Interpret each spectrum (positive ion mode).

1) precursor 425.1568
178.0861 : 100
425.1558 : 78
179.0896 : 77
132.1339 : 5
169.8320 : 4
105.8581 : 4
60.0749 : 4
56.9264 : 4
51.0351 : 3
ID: Tentative composition C22H26NaO7+. This ion alone may not settle the call. Some main peaks are unassigned, so the spectrum may be mixed. Retention time: 237 s.

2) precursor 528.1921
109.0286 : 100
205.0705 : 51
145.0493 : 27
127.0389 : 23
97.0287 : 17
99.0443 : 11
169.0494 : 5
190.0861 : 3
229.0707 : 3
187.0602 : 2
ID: [M+NH4]+ of C20H30O15; a weak lead is CC(=O)OCC1OC(OC2(COC(C)=O)OC(CO)C(O)C2O)C(OC(C)=O)C(OC(C)=O)C1O or something close to it. Likely class: Carboxylic acids and derivatives. Estimated probability 0.51. Retention time: 239 s.
Peaks: 97.0287: C5H5O2+; 99.0443: C5H7O2+; 109.0286: C6H5O2+; 169.0494: C8H9O4+; 205.0705: C8H13O6+
Chance of each structure for C20H30O15 [M+NH4]+: CC(=O)OCC1OC(OC2(COC(C)=O)OC(CO)C(O)C2O)C(OC(C)=O)C(OC(C)=O)C1O: 0.22; CC(=O)OC1C(OC2(CO)OC(CO)C(OC(C)=O)C2OC(C)=O)OC(CO)C(O)C1OC(C)=O: 0.05; CC(=O)OCC1OC(OC2OC(COC(C)=O)C(OC(C)=O)C(OC(C)=O)C2O)C(O)C(O)C1O: 0.04; other: 0.69

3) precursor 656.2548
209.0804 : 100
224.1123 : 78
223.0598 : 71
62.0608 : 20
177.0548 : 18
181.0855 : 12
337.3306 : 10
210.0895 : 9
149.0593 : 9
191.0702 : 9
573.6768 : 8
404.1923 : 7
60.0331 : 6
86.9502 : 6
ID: Tentative composition C30H42NO15+. Estimated probability 0.82. Retention time: 239 s.
Peaks: 149.0593: C9H9O2+; 177.0548: C10H9O3+; 181.0855: C10H13O3+; 191.0702: C11H11O3+; 209.0804: C11H13O4+; 223.0598: C11H11O5+; 224.1123: C8H18NO6+; 404.1923: C18H30NO9+

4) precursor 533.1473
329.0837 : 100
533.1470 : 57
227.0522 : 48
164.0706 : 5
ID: Tentative composition C20H30NaO15+. Likely class: Carboxylic acids and derivatives. Estimated probability 0.81. Retention time: 240 s.
Peaks: 227.0522: C8H12NaO6+; 329.0837: C12H18NaO9+; 533.1470: precursor
Chance of each structure for C20H30O15 [M+Na]+: CC(=O)OCC1OC(OC2(COC(C)=O)OC(CO)C(O)C2O)C(OC(C)=O)C(O)C1OC(C)=O: 0.07; CC(=O)OCC1OC(OC2(COC(C)=O)OC(CO)C(O)C2O)C(OC(C)=O)C(OC(C)=O)C1O: 0.04; other: 0.89

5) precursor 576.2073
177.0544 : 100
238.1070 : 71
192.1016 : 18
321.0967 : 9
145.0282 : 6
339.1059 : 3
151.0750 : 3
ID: C28H34NO12+; most likely C28H33NO12 as [M+H]+. No structure assigned. Estimated probability 0.85. Retention time: 254 s.
Peaks: 145.0282: C9H5O2+; 177.0544: C10H9O3+; 192.1016: C11H14NO2+; 238.1070: C12H16NO4+; 321.0967: C16H17O7+

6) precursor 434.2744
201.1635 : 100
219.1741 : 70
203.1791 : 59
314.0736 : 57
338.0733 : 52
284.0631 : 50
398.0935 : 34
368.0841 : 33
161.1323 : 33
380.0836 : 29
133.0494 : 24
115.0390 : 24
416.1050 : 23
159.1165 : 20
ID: C21H40NO8+; most likely C21H36O8 as [M+NH4]+. No structure assigned. Likely class: Prenol lipids. Estimated probability 0.76. Retention time: 256 s.
Peaks: 115.0390: C5H7O3+; 133.0494: C5H9O4+; 159.1165: C12H15+; 161.1323: C12H17+; 201.1635: C15H21+; 203.1791: C15H23+; 219.1741: C15H23O+
Chance of each structure for C21H36O8 [M+NH4]+: C=C1CCC(O)C2(C)CCC(C(C)(C)O)C(OC3OC(CO)C(O)C(O)C3O)C12: 0.20; C=C1CCC(O)C2C(C)CC(C(C)(C)O)C(OC3OC(CO)C(O)C(O)C3O)C12: 0.05; other: 0.75

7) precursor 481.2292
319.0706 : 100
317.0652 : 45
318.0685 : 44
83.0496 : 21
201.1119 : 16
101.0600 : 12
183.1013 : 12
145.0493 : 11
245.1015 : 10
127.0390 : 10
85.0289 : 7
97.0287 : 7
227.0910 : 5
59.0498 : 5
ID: Tentative composition C22H33N4O8+. This scan alone may not settle the call. Retention time: 261 s.

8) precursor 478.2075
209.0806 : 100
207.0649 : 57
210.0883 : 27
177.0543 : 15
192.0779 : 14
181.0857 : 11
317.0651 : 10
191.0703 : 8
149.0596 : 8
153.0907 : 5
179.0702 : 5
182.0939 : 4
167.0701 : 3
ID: Tentative composition C24H32NO9+. Estimated probability 0.80. Retention time: 262 s.
Peaks: 149.0596: C9H9O2+; 153.0907: C9H13O2+; 177.0543: C10H9O3+; 179.0702: C10H11O3+; 181.0857: C10H13O3+; 191.0703: C11H11O3+; 192.0779: C11H12O3+•; 207.0649: C11H11O4+; 209.0806: C11H13O4+; 210.0883: C11H14O4+•; 317.0651: C16H13O7+

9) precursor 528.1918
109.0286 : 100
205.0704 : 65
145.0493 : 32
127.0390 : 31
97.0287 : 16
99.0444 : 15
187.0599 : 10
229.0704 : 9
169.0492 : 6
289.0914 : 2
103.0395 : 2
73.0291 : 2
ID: [M+NH4]+ of C20H30O15; a weak lead is CC(=O)OCC1OC(OC2(COC(C)=O)OC(CO)C(O)C2O)C(OC(C)=O)C(OC(C)=O)C1O or something close to it. Likely class: Carboxylic acids and derivatives. Estimated probability 0.51. Retention time: 262 s.
Peaks: 97.0287: C5H5O2+; 99.0444: C5H7O2+; 109.0286: C6H5O2+; 169.0492: C8H9O4+; 187.0599: C8H11O5+; 205.0704: C8H13O6+; 229.0704: C10H13O6+
Chance of each structure for C20H30O15 [M+NH4]+: CC(=O)OCC1OC(OC2(COC(C)=O)OC(CO)C(O)C2O)C(OC(C)=O)C(OC(C)=O)C1O: 0.22; CC(=O)OC1C(OC2(CO)OC(CO)C(OC(C)=O)C2OC(C)=O)OC(CO)C(O)C1OC(C)=O: 0.05; CC(=O)OCC1OC(OC2OC(COC(C)=O)C(OC(C)=O)C(OC(C)=O)C2O)C(O)C(O)C1O: 0.04; other: 0.69

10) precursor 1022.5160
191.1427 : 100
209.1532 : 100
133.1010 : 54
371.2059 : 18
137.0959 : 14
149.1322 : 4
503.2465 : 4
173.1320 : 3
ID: Tentative composition C48H80NO22+. Estimated probability 0.78. Retention time: 267 s.
Peaks: 133.1010: C10H13+; 137.0959: C9H13O+; 149.1322: C11H17+; 191.1427: C13H19O+; 209.1532: C13H21O2+; 371.2059: C19H31O7+; 503.2465: C24H39O11+

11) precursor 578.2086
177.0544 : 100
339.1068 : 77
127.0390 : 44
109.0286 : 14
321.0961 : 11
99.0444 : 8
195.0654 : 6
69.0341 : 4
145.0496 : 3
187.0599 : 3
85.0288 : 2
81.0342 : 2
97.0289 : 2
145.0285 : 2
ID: [M+NH4]+ of C24H32O15; a weak lead is COc1cc(C=CC(=O)OCC2OC(CO)(OC3OC(COC(C)=O)C(O)C(O)C3O)C(O)C2O)ccc1O or something close to it. Likely class: Cinnamic acids and derivatives. Estimated probability 0.53. Retention time: 270 s.
Peaks: 69.0341: C4H5O+; 99.0444: C5H7O2+; 109.0286: C6H5O2+; 177.0544: C10H9O3+; 195.0654: C10H11O4+; 321.0961: C16H17O7+; 339.1068: C16H19O8+
Chance of each structure for C24H32O15 [M+NH4]+: COc1cc(C=CC(=O)OCC2OC(CO)(OC3OC(COC(C)=O)C(O)C(O)C3O)C(O)C2O)ccc1O: 0.23; other: 0.77

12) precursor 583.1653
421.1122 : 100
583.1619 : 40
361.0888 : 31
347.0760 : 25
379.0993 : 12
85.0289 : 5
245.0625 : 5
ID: C26H31O15+; most likely C26H30O15 as [M+H]+. No structure assigned. This scan alone may not settle the call. Estimated probability 0.71. Retention time: 270 s.
Peaks: 85.0289: C4H5O2+; 347.0760: C17H15O8+; 421.1122: C20H21O10+; 583.1619: precursor

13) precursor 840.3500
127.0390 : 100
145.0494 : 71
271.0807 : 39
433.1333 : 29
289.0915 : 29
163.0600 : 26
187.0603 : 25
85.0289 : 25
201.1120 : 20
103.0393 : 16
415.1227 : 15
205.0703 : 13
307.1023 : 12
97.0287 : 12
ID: Small ions: 103.0393 C4H7O3+, 97.0287 C5H5O2+, 85.0289 C4H5O2+. Retention time: 273 s.

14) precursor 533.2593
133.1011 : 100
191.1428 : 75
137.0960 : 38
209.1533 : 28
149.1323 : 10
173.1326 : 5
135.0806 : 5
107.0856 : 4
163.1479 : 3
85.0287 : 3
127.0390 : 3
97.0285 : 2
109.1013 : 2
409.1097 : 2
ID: [M+H]+ of C25H40O12; a weak lead is CC1=CC(=O)CC(C)(C)C1C=CC(C)OC1OC(CO)C(O)C(O)C1OC1OC(CO)C(O)C(O)C1O or something close to it. Likely class: Fatty Acyls. Estimated probability 0.51. Retention time: 274 s.
Peaks: 133.1011: C10H13+; 135.0806: C9H11O+; 137.0960: C9H13O+; 149.1323: C11H17+; 173.1326: C13H17+; 191.1428: C13H19O+; 209.1533: C13H21O2+
Chance of each structure for C25H40O12 [M+H]+: CC1=CC(=O)CC(C)(C)C1C=CC(C)OC1OC(CO)C(O)C(O)C1OC1OC(CO)C(O)C(O)C1O: 0.12; CC1=CC(=O)CC(C)(C)C1C=CC(C)OC1OC(COC2OC(CO)C(O)C(O)C2O)C(O)C(O)C1O: 0.11; other: 0.77

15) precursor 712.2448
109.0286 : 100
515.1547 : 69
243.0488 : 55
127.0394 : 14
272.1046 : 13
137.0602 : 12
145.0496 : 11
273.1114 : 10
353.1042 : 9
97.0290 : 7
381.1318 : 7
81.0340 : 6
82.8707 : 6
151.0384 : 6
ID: Tentative composition C32H42NO17+. Estimated probability 0.58. Retention time: 275 s.
Peaks: 81.0340: C5H5O+; 97.0290: C5H5O2+; 109.0286: C6H5O2+; 137.0602: C8H9O2+; 151.0384: C8H7O3+; 243.0488: C10H11O7+; 272.1046: C16H16O4+•; 273.1114: C16H17O4+; 381.1318: C22H21O6+; 515.1547: C26H27O11+
Chance of each structure for C32H38O17 [M+NH4]+: COc1cc(C2C3C(=O)OCC4OC(CO)(OC5OC(CO)C(O)C(O)C5O)C(OC(=O)C3C2c2ccc(O)c(OC)c2)C4O)ccc1O: 0.34; Sucrose 1',4'-(4,4'-dihydroxy-3,3'-dimethoxy-b-truxinate), COc1cc(C2C3C(=O)OCC4(OC5OC(CO)C(O)C(O)C5O)OC(CO)C(OC(=O)C3C2c2ccc(O)c(OC)c2)C4O)ccc1O: 0.07; other: 0.59

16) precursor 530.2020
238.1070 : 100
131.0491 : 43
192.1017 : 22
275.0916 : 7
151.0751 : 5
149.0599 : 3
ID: Tentative composition C27H32NO10+. This scan alone may not settle the call. Estimated probability 0.82. Retention time: 282 s.
Peaks: 131.0491: C9H7O+; 151.0751: C9H11O2+; 192.1017: C11H14NO2+; 238.1070: C12H16NO4+; 275.0916: C15H15O5+

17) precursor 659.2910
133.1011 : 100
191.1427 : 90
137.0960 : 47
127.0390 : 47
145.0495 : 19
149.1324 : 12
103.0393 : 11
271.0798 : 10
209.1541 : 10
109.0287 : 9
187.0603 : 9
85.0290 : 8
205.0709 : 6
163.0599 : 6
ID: C31H47O15+; most likely C31H46O15 as [M+H]+. No structure assigned. Estimated probability 0.86. Retention time: 284 s.
Peaks: 85.0290: C4H5O2+; 103.0393: C4H7O3+; 109.0287: C6H5O2+; 133.1011: C10H13+; 137.0960: C9H13O+; 149.1324: C11H17+; 163.0599: C6H11O5+; 187.0603: C8H11O5+; 191.1427: C13H19O+; 205.0709: C8H13O6+; 209.1541: C13H21O2+; 271.0798: C12H15O7+

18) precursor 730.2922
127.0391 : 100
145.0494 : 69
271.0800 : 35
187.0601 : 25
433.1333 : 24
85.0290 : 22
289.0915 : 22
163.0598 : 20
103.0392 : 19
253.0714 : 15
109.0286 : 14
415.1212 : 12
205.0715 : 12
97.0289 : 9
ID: C33H48NO17+; most likely C33H44O17 as [M+NH4]+. No structure assigned. Estimated probability 0.82. Retention time: 285 s.
Peaks: 85.0290: C4H5O2+; 97.0289: C5H5O2+; 103.0392: C4H7O3+; 109.0286: C6H5O2+; 163.0598: C6H11O5+; 187.0601: C8H11O5+; 205.0715: C8H13O6+; 253.0714: C12H13O6+; 271.0800: C12H15O7+; 289.0915: C12H17O8+; 415.1212: C18H23O11+; 433.1333: C18H25O12+

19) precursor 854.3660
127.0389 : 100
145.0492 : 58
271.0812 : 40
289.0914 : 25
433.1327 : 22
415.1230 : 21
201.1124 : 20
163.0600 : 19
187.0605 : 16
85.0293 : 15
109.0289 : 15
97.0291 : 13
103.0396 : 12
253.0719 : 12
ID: Small ions: 109.0289 C6H5O2+, 103.0396 C4H7O3+, 97.0291 C5H5O2+. Retention time: 286 s.

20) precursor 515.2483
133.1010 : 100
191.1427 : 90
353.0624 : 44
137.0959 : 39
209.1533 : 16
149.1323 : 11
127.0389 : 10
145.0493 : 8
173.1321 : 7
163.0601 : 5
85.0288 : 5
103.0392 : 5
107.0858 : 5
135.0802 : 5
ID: C25H39O11+; most likely C25H38O11 as [M+H]+. No structure assigned. Estimated probability 0.85. Retention time: 288 s.
Peaks: 85.0288: C4H5O2+; 103.0392: C4H7O3+; 107.0858: C8H11+; 133.1010: C10H13+; 135.0802: C9H11O+; 137.0959: C9H13O+; 149.1323: C11H17+; 163.0601: C6H11O5+; 173.1321: C13H17+; 191.1427: C13H19O+; 209.1533: C13H21O2+
Chance of each structure for C25H38O11 [M+H]+: CC1=CC(=O)CC(C)(C)C1C=CC(C)OC1OC(COC(=O)CC(C)(O)CC(=O)O)C(O)C(O)C1O (in silico): 0.09; CC1=CC(=O)CC(C)(C)C1C=CC(C)OC1OC(CO)C(O)C(OC(=O)CC(C)(O)CC(=O)O)C1O (in silico): 0.07; other: 0.84

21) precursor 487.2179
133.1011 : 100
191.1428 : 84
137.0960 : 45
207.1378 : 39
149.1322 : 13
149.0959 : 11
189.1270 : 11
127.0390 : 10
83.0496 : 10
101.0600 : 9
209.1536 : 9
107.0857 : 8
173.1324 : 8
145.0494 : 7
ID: Tentative composition C23H35O11+. This ion alone may not settle the call. Estimated probability 0.68. Retention time: 288 s.
Peaks: 83.0496: C5H7O+; 101.0600: C5H9O2+; 107.0857: C8H11+; 133.1011: C10H13+; 137.0960: C9H13O+; 149.0959: C10H13O+; 149.1322: C11H17+; 173.1324: C13H17+; 189.1270: C13H17O+; 191.1428: C13H19O+; 207.1378: C13H19O2+; 209.1536: C13H21O2+

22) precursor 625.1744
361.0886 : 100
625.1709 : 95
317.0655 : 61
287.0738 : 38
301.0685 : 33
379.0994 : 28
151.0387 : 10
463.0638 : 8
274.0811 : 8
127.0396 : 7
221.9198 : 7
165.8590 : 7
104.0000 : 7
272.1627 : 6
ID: C26H34NaO16+; most likely C26H34O16 as [M+Na]+. No structure assigned. Likely class: Cinnamic acids and derivatives. Estimated probability 0.83. Retention time: 291 s.
Peaks: 151.0387: C8H7O3+; 287.0738: C10H16NaO8+; 301.0685: C14H14NaO6+; 317.0655: C16H13O7+; 361.0886: C16H18NaO8+; 379.0994: C16H20NaO9+; 625.1709: precursor

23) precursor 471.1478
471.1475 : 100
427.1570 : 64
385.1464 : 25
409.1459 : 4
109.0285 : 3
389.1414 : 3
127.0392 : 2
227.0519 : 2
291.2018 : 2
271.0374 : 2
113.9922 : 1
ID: C19H28NaO12+; most likely C19H28O12 as [M+Na]+. No structure assigned. This scan alone may not settle the call. Estimated probability 0.83. Retention time: 294 s.
Peaks: 109.0285: C6H5O2+; 385.1464: C16H26NaO9+ (loss of C3H2O3); 389.1414: C15H26NaO10+ (loss of C4H2O2); 409.1459: C18H26NaO9+ (loss of CH2O3); 427.1570: C18H28NaO10+ (loss of CO2); 471.1475: precursor

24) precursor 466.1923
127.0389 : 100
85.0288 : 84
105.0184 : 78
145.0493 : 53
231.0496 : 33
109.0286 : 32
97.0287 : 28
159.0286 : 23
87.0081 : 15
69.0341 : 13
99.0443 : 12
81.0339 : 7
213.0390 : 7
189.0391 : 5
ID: C19H32NO12+; most likely C19H28O12 as [M+NH4]+. No structure assigned. Estimated probability 0.81. Retention time: 294 s.
Peaks: 69.0341: C4H5O+; 81.0339: C5H5O+; 85.0288: C4H5O2+; 87.0081: C3H3O3+; 97.0287: C5H5O2+; 99.0443: C5H7O2+; 105.0184: C3H5O4+; 109.0286: C6H5O2+; 159.0286: C6H7O5+; 189.0391: C7H9O6+; 213.0390: C9H9O6+; 231.0496: C9H11O7+

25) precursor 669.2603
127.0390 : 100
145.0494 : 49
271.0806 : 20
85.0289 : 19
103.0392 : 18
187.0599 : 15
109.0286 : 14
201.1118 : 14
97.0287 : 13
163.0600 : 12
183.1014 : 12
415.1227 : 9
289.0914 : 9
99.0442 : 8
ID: Ranked ion formulas (unconfirmed): C28H45O18+, score 0.89. Top candidate: [M+H]+ of C28H44O18. Under C28H45O18+: fragment formulas: 415.1227 C18H23O11+, 289.0914 C12H17O8+, 271.0806 C12H15O7+, 201.1118 C10H17O4+, 187.0599 C8H11O5+, 183.1014 C10H15O3+, 163.0600 C6H11O5+, 109.0286 C6H5O2+, 103.0392 C4H7O3+, 99.0442 C5H7O2+, 97.0287 C5H5O2+, 85.0289 C4H5O2+. Retention time: 295 s.

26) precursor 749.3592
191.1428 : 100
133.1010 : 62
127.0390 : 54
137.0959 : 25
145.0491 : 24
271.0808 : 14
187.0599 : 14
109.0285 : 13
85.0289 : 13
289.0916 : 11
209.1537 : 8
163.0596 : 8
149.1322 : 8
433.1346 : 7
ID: Tentative composition C35H57O17+. Estimated probability 0.53. Retention time: 300 s.
Peaks: 85.0289: C4H5O2+; 109.0285: C6H5O2+; 133.1010: C10H13+; 137.0959: C9H13O+; 149.1322: C11H17+; 163.0596: C6H11O5+; 187.0599: C8H11O5+; 191.1428: C13H19O+; 209.1537: C13H21O2+; 271.0808: C12H15O7+; 289.0916: C12H17O8+; 433.1346: C18H25O12+

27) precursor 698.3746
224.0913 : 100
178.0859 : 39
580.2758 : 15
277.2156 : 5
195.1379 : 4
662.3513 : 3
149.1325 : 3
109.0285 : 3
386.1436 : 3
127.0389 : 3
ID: Ranked ion formulas (unconfirmed): C35H56NO13+, score 0.84. Under C35H56NO13+: fragment formulas: 580.2758 C29H42NO11+, 277.2156 C18H29O2+, 224.0913 C11H14NO4+, 178.0859 C10H12NO2+. Retention time: 302 s.

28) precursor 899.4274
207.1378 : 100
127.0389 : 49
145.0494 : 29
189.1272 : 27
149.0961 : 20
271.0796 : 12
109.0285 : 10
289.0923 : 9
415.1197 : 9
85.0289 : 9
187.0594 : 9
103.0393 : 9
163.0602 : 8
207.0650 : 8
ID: Tentative composition C44H67O19+. Estimated probability 0.53. Retention time: 306 s.
Peaks: 85.0289: C4H5O2+; 103.0393: C4H7O3+; 109.0285: C6H5O2+; 149.0961: C10H13O+; 163.0602: C6H11O5+; 187.0594: C8H11O5+; 189.1272: C13H17O+; 207.0650: C11H11O4+; 207.1378: C13H19O2+; 289.0923: C12H17O8+

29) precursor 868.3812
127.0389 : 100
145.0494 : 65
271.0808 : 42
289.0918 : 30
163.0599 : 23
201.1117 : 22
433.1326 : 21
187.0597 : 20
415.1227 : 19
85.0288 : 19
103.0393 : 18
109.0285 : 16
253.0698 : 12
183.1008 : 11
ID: Small ions: 109.0285 C6H5O2+, 103.0393 C4H7O3+, 85.0288 C4H5O2+. Retention time: 307 s.

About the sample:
Organism: Aechmea nudicaulis
Mass spectrometer: Orbitrap Fusion
Run details: setting: botanical garden, adult live plants; material: stem
Study: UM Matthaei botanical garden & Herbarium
